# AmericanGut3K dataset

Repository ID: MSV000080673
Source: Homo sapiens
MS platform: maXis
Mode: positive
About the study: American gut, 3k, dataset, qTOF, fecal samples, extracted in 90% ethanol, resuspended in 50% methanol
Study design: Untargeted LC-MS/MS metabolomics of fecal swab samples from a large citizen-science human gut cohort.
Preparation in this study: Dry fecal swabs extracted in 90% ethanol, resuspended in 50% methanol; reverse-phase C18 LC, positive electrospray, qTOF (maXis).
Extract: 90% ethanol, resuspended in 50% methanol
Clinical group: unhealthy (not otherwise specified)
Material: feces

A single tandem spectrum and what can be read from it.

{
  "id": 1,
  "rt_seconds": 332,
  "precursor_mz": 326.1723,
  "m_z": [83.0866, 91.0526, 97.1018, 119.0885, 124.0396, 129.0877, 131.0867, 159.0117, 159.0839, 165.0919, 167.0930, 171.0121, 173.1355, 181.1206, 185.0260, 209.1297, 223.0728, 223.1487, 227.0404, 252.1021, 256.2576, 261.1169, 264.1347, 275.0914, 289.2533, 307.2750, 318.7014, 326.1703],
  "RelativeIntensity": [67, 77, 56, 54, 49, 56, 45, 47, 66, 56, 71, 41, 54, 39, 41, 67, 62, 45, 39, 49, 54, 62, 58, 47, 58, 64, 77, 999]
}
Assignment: Composition C18H25NNaO3+; not identified further. Another ion of the same compound would help confirm this.
